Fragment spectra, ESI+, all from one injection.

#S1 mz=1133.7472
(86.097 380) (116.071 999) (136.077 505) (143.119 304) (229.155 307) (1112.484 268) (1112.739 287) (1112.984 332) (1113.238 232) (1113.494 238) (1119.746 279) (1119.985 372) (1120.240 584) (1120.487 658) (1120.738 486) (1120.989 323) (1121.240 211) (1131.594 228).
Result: Small ions: 143.119 C7H15N2O+, 136.077 C8H10NO+, 116.071 C5H10NO2+, 86.097 C5H12N+. Possible markers: 136.077 (tyrosine immonium), 86.097 (leucine or isoleucine immonium). RT 5.1 min.

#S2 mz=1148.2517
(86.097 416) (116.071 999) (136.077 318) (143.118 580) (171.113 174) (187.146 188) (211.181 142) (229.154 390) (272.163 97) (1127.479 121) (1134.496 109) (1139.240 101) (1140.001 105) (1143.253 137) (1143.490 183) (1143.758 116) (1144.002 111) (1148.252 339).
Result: Small ions: 143.118 C7H15N2O+, 136.077 C8H10NO+, 116.071 C5H10NO2+, 86.097 C5H12N+. Possible markers: 136.077 (tyrosine immonium), 86.097 (leucine or isoleucine immonium). RT 5.3 min.

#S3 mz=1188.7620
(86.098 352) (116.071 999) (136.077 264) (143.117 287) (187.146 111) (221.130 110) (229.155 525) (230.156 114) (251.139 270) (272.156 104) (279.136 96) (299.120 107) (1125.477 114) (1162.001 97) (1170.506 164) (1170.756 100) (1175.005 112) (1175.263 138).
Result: Losses from the precursor: H2O to 1170.756. Small ions: 136.077 C8H10NO+, 116.071 C5H10NO2+. Possible markers: 136.077 (tyrosine immonium). RT 5.2 min.

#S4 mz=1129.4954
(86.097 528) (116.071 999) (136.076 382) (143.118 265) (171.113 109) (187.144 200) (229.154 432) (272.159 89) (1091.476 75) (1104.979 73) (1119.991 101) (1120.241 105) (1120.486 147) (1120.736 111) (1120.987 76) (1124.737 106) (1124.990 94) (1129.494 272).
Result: Small ions: 136.076 C8H10NO+, 116.071 C5H10NO2+, 86.097 C5H12N+. Possible markers: 136.076 (tyrosine immonium), 86.097 (leucine or isoleucine immonium). RT 5.3 min.

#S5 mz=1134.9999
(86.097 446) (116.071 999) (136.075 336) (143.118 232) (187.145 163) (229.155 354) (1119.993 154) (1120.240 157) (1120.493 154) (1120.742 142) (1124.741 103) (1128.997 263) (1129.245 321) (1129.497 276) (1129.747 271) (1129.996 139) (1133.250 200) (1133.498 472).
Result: Small ions: 143.118 C7H15N2O+, 116.071 C5H10NO2+, 86.097 C5H12N+. Possible markers: 86.097 (leucine or isoleucine immonium). RT 5.3 min.

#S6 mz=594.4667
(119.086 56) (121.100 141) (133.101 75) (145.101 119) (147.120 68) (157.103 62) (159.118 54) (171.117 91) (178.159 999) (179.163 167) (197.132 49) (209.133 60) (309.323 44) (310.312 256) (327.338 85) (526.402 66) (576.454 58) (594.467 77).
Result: Small ions: 171.117 C13H15+, 159.118 C12H15+, 133.101 C10H13+, 119.086 C9H11+. RT 11.9 min.

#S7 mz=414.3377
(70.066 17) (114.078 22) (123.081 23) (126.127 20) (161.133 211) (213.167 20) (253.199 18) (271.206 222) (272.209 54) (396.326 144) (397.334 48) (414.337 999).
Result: Small ions: 161.133 C12H17+, 123.081 C8H11O+, 70.066 C4H8N+. RT 5.7 min.

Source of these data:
Source given for the study: food metagenome
MS platform: maXis
Study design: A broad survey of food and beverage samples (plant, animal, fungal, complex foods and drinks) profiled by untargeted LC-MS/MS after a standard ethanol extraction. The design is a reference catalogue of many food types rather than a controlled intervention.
Food category: food_source_plant
Material: Tomato_catsup
Extract: ethanol-water (19:1)
Setting: solid material, frozen
Method: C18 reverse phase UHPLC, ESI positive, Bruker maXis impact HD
Dataset: GFOP - Food - Beverage - Data set 1
